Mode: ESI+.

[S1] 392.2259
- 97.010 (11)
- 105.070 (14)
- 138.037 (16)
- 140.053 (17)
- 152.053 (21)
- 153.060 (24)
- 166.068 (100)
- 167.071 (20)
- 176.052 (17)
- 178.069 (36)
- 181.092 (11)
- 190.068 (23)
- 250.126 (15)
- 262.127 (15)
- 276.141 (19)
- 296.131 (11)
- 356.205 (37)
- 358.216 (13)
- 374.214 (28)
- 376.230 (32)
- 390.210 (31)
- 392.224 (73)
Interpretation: Ion formula probably C22H34NO3S+. RT = 6.7 min.
Assigned peaks: 392.224: C22H34NO3S+ (precursor); 374.214: C22H32NO2S+; 356.205: C22H30NOS+; 296.131: C15H22NO3S+; 276.141: C16H22NOS+; 262.127: C15H20NOS+; 250.126: C14H20NOS+; 190.068: C11H12NS+; 181.092: C10H15NS+•; 176.052: C10H10NS+; 105.070: C8H9+; 97.010: C5H5S+

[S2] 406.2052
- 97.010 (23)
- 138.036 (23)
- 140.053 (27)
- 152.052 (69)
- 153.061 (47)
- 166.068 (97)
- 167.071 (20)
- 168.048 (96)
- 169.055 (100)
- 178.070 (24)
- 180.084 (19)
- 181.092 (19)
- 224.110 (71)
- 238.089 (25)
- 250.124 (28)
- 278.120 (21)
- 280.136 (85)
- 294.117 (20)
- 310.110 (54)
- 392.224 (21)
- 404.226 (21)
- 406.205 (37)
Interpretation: Likely formula C22H31NO4S ([M+H]+, ion C22H32NO4S+). RT = 6.4 min.
Assigned peaks: 406.205: C22H32NO4S+ (precursor); 310.110: C15H20NO4S+; 294.117: C15H20NO3S+; 280.136: C15H22NO2S+; 278.120: C15H20NO2S+; 238.089: C12H16NO2S+; 181.092: C10H15NS+•; 169.055: C8H11NOS+•; 97.010: C5H5S+

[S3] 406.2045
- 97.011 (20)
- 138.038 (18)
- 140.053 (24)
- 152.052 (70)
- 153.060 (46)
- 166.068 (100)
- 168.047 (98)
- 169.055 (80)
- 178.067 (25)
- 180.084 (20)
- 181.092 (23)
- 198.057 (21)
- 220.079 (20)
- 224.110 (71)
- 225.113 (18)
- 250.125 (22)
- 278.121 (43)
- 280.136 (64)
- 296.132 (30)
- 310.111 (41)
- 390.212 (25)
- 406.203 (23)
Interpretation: Likely formula C22H31NO4S ([M+H]+, ion C22H32NO4S+). RT = 6.6 min.
Assigned peaks: 406.203: C22H32NO4S+ (precursor); 310.111: C15H20NO4S+; 296.132: C15H22NO3S+; 280.136: C15H22NO2S+; 278.121: C15H20NO2S+; 250.125: C14H20NOS+; 220.079: C12H14NOS+; 198.057: C9H12NO2S+; 181.092: C10H15NS+•; 169.055: C8H11NOS+•; 97.011: C5H5S+

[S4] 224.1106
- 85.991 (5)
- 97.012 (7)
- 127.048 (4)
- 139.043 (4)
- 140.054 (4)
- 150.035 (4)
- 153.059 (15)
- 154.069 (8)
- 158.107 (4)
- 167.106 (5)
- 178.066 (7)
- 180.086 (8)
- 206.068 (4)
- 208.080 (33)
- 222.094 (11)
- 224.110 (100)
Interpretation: Ion formula probably C12H18NOS+. A better scan would help confirm this. RT = 6.5 min

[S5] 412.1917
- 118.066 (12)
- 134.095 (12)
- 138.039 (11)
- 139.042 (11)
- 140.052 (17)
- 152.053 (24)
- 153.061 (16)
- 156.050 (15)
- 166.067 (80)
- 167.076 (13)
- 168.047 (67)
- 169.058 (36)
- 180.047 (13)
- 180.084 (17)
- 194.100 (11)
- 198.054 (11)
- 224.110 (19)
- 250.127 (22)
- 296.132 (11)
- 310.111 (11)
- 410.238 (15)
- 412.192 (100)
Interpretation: Fragments with one fitting formula: 118.066 C8H8N+. No formula scored well. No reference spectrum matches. RT = 6.4 min

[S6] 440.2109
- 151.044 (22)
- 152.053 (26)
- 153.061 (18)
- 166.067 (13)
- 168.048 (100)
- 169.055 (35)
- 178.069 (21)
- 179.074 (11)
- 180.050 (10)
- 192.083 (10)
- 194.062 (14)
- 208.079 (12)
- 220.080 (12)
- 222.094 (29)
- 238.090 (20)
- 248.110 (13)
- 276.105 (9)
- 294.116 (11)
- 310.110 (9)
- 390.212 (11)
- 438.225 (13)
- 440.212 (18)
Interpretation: Formula candidates: C22H34NO6S+, score 0.66. Top candidate: [M+H]+ of C22H33NO6S. If C22H34NO6S+: peaks explained: 310.110 C15H20NO4S+, 294.116 C15H20NO3S+, 276.105 C15H18NO2S+, 248.110 C14H18NOS+, 238.090 C12H16NO2S+, 222.094 C12H16NOS+, 220.080 C12H14NOS+, 192.083 C11H14NS+, 180.050 C5H10NO6+, 179.074 C7H15O3S+. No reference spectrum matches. RT = 6.4 min

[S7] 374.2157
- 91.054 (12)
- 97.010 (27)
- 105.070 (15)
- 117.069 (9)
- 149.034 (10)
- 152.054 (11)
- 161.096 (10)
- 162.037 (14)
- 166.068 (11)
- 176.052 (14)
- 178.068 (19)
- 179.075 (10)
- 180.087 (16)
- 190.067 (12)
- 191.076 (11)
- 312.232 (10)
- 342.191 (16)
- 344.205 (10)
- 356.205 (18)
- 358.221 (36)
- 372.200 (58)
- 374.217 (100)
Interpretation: Precursor loses H2O to 356.205, CH2O to 344.205. Fragments with one fitting formula: 117.069 C9H9+, 105.070 C8H9+, 91.054 C7H7+. Commonly read as 91.054 (benzyl or tropylium), though other structures fit. No formula scored well. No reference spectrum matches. RT = 6.9 min

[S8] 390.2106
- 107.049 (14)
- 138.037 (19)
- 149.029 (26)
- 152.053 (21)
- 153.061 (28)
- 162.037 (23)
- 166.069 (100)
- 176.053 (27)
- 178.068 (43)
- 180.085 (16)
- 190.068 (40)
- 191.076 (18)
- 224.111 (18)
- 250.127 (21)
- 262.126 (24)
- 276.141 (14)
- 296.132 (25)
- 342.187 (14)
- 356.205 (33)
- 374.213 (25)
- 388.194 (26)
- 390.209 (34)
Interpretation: Formula candidates: C22H32NO3S+, score 0.81. Top candidate: [M+H]+ of C22H31NO3S. If C22H32NO3S+: fragments: 342.187 C21H28NOS+, 296.132 C15H22NO3S+, 276.141 C16H22NOS+, 262.126 C15H20NOS+, 250.127 C14H20NOS+, 190.068 C11H12NS+, 176.053 C10H10NS+, 162.037 C9H8NS+, 107.049 C7H7O+. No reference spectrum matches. RT = 6.8 min

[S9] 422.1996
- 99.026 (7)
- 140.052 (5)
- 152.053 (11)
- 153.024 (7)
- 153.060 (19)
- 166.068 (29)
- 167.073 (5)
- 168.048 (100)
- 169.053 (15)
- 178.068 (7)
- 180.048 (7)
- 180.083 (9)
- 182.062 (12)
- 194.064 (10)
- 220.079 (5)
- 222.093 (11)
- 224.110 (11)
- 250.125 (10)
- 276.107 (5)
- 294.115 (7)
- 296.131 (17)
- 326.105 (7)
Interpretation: Formula candidates: C22H32NO5S+, score 0.51. If C22H32NO5S+: main product ions: 326.105 C15H20NO5S+, 296.131 C15H22NO3S+, 294.115 C15H20NO3S+, 276.107 C15H18NO2S+, 250.125 C14H20NOS+, 222.093 C12H16NOS+, 220.079 C12H14NOS+, 194.064 C10H12NOS+, 182.062 C9H12NOS+, 180.048 C9H10NOS+, 99.026 C5H7S+. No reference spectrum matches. RT = 6.6 min

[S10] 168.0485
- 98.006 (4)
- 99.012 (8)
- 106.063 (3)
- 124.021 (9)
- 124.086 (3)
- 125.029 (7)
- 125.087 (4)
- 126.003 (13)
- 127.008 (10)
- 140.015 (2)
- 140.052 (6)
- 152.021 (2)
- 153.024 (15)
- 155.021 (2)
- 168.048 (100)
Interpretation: Likely formula C8H9NOS ([M+H]+, ion C8H10NOS+). Likely class: Azoles. RT = 6.9 min.
Chance of each structure for C8H9NOS [M+H]+: 2-(2-methylcyclopropyl)-1,3-thiazole-5-carbaldehyde, CC1CC1c1ncc(C=O)s1 0.18; 2-(2-methylcyclopropyl)-1,3-thiazole-4-carbaldehyde, CC1CC1c1nc(C=O)cs1 0.04; 2-(cyclopropylmethyl)-1,3-thiazole-5-carbaldehyde, O=Cc1cnc(CC2CC2)s1 0.03; other 0.75
Assigned peaks: 153.024: C7H7NOS+•; 127.008: C5H5NOS+•; 125.029: C6H7NS+•; 124.021: C6H6NS+; 98.006: C4H4NS+

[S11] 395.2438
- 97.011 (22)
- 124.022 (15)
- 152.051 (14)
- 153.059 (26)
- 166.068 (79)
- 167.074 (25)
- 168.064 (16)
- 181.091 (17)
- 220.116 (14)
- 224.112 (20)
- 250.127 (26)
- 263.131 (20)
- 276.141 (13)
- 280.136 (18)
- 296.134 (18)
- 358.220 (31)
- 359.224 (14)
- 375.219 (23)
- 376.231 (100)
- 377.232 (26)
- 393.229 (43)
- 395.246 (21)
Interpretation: Ion formula probably C22H35O6+. Another ion of the same compound would help confirm this. Much of the strong signal is not assigned to this ion. RT = 6.8 min

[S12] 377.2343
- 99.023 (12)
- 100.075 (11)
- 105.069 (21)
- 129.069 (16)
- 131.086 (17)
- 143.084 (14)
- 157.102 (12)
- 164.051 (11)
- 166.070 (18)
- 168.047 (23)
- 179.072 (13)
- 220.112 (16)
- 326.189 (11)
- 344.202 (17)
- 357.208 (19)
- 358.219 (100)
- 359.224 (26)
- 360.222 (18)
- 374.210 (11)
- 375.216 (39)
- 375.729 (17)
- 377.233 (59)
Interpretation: Ion formula probably C22H33O5+. A better scan would help confirm this. RT = 6.8 min

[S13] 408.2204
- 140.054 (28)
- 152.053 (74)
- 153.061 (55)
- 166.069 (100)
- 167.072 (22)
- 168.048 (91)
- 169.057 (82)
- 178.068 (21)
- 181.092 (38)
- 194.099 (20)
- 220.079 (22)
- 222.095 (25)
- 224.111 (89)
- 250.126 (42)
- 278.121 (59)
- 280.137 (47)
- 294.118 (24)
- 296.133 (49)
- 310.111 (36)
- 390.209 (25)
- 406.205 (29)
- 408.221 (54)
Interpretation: Precursor loses H2O to 390.209. Formula candidates: C22H34NO4S+, score 0.70. Top candidate: [M+H]+ of C22H33NO4S. If C22H34NO4S+: fragment formulas: 390.209 C22H32NO3S+, 310.111 C15H20NO4S+, 296.133 C15H22NO3S+, 280.137 C15H22NO2S+, 278.121 C15H20NO2S+, 250.126 C14H20NOS+, 222.095 C12H16NOS+, 220.079 C12H14NOS+, 194.099 C11H16NS+. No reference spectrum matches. RT = 6.9 min

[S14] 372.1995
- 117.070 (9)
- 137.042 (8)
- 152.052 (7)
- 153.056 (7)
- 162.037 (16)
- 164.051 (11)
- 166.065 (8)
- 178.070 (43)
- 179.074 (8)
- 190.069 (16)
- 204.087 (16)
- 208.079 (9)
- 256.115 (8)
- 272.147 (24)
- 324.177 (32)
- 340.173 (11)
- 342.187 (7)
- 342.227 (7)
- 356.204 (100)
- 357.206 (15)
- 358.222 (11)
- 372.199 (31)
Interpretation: Ion formula probably C22H30NO2S+. RT = 6.4 min

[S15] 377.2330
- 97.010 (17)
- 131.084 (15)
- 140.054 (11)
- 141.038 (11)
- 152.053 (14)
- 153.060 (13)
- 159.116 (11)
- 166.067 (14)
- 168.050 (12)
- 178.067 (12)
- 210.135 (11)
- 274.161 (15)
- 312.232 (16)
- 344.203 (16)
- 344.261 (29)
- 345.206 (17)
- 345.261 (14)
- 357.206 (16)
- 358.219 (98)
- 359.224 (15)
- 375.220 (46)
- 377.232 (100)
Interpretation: Ion formula probably C22H33O5+. RT = 6.8 min

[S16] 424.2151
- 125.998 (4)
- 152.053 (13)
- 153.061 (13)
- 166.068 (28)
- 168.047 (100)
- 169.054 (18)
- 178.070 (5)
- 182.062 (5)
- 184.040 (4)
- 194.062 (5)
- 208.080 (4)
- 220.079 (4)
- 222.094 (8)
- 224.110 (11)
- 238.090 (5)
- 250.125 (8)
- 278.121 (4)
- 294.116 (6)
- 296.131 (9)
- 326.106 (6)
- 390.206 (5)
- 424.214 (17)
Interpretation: Ion formula probably C22H34NO5S+. Another ion of the same compound would help confirm this. RT = 6.6 min.
Assigned peaks: 424.214: C22H34NO5S+ (precursor); 326.106: C15H20NO5S+; 296.131: C15H22NO3S+; 294.116: C15H20NO3S+; 250.125: C14H20NOS+; 238.090: C12H16NO2S+; 222.094: C12H16NOS+; 182.062: C9H12NOS+

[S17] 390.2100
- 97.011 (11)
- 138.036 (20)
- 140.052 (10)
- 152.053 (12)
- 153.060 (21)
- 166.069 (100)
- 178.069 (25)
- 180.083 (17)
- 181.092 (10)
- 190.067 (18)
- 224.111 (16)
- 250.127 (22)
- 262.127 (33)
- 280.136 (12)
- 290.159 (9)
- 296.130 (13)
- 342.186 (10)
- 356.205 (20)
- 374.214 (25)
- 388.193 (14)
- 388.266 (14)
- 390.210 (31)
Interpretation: Ion formula probably C22H32NO3S+. This spectrum alone may not be enough to confirm it. RT = 6.8 min.
Assigned peaks: 390.210: C22H32NO3S+ (precursor); 296.130: C15H22NO3S+; 290.159: C17H24NOS+; 280.136: C15H22NO2S+; 262.127: C15H20NOS+; 250.127: C14H20NOS+; 190.067: C11H12NS+; 181.092: C10H15NS+•; 97.011: C5H5S+

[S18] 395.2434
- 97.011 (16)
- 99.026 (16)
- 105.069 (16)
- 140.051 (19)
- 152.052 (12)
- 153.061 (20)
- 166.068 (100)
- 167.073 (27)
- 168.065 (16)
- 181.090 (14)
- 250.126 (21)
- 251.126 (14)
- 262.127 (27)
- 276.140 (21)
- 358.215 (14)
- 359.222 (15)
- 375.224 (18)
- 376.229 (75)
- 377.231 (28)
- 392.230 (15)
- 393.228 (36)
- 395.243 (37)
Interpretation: Ion formula probably C22H35O6+. Another ion of the same compound would help confirm this. Much of the strong signal is not assigned to this ion. RT = 6.7 min

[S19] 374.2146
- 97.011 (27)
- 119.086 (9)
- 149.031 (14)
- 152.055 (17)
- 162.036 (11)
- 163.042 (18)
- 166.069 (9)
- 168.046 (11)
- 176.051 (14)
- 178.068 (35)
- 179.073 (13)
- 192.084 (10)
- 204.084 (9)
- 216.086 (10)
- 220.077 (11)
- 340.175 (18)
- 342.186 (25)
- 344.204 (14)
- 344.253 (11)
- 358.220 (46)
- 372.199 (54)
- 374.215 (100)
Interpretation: Precursor loses CH2O to 344.204. Fragments with one fitting formula: 119.086 C9H11+. No formula scored well. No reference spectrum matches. RT = 6.9 min

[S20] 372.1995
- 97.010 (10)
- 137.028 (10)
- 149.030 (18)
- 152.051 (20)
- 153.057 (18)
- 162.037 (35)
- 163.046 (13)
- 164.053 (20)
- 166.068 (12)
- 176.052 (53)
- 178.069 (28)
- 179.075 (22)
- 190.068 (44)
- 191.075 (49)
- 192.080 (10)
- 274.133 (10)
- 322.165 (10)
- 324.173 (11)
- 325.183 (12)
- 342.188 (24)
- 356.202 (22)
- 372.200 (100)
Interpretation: Ion formula probably C22H30NO2S+. RT = 6.8 min.
Assigned peaks: 372.200: C22H30NO2S+ (precursor); 342.188: C21H28NOS+; 191.075: C11H13NS+•; 190.068: C11H12NS+; 179.075: C10H13NS+•; 176.052: C10H10NS+; 164.053: C9H10NS+; 162.037: C9H8NS+; 149.030: C8H7NS+•; 137.028: C7H7NS+•; 97.010: C5H5S+

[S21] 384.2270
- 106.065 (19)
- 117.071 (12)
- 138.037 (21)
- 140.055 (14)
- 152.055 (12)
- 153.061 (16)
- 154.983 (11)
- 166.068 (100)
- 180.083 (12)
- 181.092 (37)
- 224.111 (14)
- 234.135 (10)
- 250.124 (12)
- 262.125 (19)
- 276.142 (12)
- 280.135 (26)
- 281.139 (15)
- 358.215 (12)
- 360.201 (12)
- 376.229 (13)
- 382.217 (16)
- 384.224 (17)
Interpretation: Fragments with one fitting formula: 106.065 C7H8N+. No formula scored well. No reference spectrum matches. RT = 6.6 min

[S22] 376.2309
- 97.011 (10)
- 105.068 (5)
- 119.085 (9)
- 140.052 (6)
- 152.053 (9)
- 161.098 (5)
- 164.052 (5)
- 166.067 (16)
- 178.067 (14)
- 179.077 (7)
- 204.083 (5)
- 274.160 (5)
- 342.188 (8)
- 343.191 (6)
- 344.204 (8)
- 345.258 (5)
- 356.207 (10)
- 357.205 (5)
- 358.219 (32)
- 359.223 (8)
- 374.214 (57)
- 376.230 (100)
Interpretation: Ion formula probably C22H34NO2S+. RT = 6.8 min

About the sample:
Species: Cyanobacteria
Instrument: maXis
Study design: A library of fractions from cyanobacterial collections was profiled by LC-MS/MS for natural product discovery on plates 32, 33 and 34. Runs are fractions of different collections plus solvent blanks; no experimental groups are compared.
Project: Cyanobacteria Plate 32 33 34
Tags: cyanobacterial extracts
MassIVE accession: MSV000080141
